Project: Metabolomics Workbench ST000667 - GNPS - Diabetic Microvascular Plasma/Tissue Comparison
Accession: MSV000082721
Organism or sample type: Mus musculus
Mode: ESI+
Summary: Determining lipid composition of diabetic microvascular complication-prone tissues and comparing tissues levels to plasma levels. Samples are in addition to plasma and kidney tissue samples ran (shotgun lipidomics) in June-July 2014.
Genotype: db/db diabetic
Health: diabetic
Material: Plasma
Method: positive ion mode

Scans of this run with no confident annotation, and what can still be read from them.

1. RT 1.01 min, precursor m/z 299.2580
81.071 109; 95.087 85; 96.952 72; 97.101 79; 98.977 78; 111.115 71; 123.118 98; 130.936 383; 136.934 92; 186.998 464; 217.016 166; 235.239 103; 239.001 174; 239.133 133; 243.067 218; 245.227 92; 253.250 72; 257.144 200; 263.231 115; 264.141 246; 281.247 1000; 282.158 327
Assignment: Likely formula C18H34O3 ([M+H]+, ion C18H35O3+). Some main peaks are unassigned, so the spectrum may be mixed.

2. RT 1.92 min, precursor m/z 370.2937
67.057 76; 81.071 86; 93.070 87 C7H9+; 95.087 90; 107.086 75 C8H11+; 121.101 128 C9H13+; 123.118 69 C9H15+; 131.084 75; 135.117 127 C10H15+; 145.101 68 C11H13+; 149.133 103 C11H17+; 159.116 93 C12H15+; 161.133 81 C12H17+; 163.148 109 C12H19+; 173.133 122 C13H17+; 243.211 362 C18H27+; 261.222 1000 C18H29O+; 335.258 307 C21H35O3+ loss of H2O + NH3; 335.292 93; 353.269 970 C21H37O4+ loss of NH3; 353.303 109; 370.295 353 C21H40NO4+ precursor
Assignment: Likely formula C21H36O4 ([M+NH4]+, ion C21H40NO4+). (p = 0.98)

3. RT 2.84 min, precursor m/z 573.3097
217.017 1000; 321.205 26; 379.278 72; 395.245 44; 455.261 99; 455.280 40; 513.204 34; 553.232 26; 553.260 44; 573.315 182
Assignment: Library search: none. Candidate ion formulas, none certain: C29H51O7P2+ 0.10.

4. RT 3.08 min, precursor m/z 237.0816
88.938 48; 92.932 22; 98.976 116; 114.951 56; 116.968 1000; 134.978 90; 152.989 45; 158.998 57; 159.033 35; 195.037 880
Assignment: Likely calcium adduct ion: CaC8H21O3S+. (p = 0.93)

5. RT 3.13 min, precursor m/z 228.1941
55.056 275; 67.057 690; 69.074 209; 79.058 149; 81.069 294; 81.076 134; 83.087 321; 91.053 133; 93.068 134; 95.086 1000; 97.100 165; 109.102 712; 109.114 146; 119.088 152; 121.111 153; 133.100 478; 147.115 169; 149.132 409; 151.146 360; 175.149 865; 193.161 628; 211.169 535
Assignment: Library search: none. Candidate ion formulas, none certain: C13H26NO2+ 0.59. Top candidate: [M+H]+ of C13H25NO2. If C13H26NO2+: fragments: 211.169 C13H23O2+, 175.149 C13H19+, 149.132 C11H17+, 109.102 C8H13+, 97.100 C7H13+, 95.086 C7H11+, 81.069 C6H9+. Neutral losses: NH3 to 211.169.

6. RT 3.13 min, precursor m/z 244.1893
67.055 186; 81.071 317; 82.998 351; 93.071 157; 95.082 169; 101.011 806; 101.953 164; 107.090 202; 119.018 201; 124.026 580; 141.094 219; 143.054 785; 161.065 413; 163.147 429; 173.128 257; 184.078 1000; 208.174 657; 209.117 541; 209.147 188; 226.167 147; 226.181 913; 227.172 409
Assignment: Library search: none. No formula scored well.

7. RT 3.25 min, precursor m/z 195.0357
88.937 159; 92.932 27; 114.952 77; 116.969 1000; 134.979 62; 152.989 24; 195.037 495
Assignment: Reads as inorganic or metal-containing ion. (p = 0.80)

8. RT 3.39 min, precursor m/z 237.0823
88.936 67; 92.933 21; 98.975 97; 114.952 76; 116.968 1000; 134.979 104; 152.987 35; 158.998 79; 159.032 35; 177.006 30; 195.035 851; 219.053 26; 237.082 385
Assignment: Likely calcium adduct ion: CaC8H21O3S+. (p = 0.93)

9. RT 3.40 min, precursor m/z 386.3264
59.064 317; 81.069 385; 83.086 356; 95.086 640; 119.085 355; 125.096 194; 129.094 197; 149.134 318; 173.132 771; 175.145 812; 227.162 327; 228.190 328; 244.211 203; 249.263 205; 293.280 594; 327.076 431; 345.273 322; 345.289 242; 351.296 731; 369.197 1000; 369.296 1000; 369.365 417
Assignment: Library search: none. No formula scored well. Small ions: 119.085 C9H11+, 95.086 C7H11+, 83.086 C6H11+, 81.069 C6H9+.

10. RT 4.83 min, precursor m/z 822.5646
184.073 158 C5H15NO4P+; 762.257 15; 763.472 14; 804.557 283 C46H79NO8P+ loss of H2O; 822.563 1000 C46H81NO9P+ precursor
Assignment: Probably PC 38:6;O, C46H80NO9P, as [M+H]+. (p = 0.82)

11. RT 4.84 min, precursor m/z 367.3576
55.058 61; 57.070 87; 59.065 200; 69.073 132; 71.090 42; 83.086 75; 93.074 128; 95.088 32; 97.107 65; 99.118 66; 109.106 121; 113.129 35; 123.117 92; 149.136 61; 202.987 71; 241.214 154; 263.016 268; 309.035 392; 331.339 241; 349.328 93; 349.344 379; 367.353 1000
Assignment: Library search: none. No formula scored well. Neutral losses: 2 H2O to 331.339. Small ions: 123.117 C9H15+, 83.086 C6H11+, 57.070 C4H9+.

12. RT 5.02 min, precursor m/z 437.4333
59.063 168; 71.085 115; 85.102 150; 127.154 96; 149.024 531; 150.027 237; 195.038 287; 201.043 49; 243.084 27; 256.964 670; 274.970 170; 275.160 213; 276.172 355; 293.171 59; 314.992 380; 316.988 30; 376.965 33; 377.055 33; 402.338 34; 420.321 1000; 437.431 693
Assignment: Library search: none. No formula scored well. Small ions: 85.102 C6H13+, 71.085 C5H11+.

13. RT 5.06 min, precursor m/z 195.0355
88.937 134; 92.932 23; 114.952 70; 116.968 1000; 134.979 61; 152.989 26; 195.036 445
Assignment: Reads as inorganic or metal-containing ion. (p = 0.80)

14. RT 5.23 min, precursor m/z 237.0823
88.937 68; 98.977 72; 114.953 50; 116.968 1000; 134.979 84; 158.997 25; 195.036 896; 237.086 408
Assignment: Likely calcium adduct ion: CaC8H21O3S+. (p = 0.93)

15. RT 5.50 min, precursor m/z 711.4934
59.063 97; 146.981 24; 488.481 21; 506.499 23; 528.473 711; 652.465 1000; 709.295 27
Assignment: Tentative composition C42H67N2O7+. This ion alone may not settle the call.
